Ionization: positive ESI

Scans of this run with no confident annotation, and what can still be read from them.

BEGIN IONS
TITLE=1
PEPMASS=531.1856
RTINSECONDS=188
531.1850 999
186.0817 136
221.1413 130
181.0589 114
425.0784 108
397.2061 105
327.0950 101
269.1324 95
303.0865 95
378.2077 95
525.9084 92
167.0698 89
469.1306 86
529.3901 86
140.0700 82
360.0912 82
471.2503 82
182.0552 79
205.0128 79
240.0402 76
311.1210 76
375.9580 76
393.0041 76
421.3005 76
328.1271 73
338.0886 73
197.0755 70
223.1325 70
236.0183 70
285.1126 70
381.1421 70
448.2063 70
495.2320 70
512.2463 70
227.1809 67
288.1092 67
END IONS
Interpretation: Best ion formula, uncertain: C25H32NaO11+. This ion alone may not settle the call.

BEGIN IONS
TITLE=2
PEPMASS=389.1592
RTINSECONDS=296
193.0864 999 C11H13O3+ (C10H12O4 lost)
194.0839 105
137.0598 104 C8H9O2+
175.0775 67
331.1266 62
175.0152 49
195.1009 47 C11H15O3+ (C10H10O4 lost)
369.0166 47
349.6523 43
END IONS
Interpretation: Likely formula C21H24O7 ([M+H]+, ion C21H25O7+). Estimated probability 0.83.

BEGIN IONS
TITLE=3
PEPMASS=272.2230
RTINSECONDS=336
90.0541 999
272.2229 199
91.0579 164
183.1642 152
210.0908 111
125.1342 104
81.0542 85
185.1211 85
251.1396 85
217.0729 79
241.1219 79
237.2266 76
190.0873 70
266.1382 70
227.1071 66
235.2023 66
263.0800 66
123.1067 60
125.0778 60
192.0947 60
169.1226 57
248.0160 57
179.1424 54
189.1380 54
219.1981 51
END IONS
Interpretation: By mass alone: 169.1226 C10H17O2+, 90.0541 C3H8NO2+.

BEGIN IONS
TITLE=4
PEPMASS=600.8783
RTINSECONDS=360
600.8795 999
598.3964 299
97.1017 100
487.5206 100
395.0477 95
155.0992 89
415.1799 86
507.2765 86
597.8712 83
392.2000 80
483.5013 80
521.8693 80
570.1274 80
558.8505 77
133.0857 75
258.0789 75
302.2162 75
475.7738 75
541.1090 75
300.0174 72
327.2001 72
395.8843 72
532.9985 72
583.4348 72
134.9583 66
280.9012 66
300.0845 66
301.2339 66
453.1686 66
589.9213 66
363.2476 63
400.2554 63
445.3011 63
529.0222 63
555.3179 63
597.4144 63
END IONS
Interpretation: By mass alone: 133.0857 C6H13O3+, 97.1017 C7H13+. Often a marker: 133.0857 (polyethylene glycol unit); isomers are possible.

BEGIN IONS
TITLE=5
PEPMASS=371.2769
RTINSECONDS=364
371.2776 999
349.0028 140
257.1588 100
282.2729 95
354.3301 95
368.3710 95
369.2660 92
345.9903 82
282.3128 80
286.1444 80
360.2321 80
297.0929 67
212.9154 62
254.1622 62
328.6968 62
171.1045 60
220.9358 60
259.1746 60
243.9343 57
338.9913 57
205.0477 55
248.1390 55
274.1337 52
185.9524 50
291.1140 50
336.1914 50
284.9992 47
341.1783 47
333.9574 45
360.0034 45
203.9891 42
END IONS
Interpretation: Best ion formula, uncertain: C19H40NaO5+. This ion alone may not settle the call.

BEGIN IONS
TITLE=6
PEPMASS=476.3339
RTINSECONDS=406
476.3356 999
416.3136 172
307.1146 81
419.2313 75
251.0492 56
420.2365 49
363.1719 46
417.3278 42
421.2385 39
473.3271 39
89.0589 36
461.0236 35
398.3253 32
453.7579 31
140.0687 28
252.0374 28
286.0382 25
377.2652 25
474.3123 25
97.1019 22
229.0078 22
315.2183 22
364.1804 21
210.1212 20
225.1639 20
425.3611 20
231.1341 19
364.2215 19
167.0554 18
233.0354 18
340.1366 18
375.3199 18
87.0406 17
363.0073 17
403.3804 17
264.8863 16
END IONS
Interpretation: Best ion formula, uncertain: C26H47NNaO5+.

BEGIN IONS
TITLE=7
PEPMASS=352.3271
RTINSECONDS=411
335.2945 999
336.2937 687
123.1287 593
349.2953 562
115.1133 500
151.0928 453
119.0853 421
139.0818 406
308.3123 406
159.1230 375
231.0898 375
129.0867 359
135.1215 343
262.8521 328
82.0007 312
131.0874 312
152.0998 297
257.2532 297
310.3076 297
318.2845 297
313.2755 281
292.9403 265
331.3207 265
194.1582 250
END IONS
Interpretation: By mass alone: 119.0853 C9H11+.
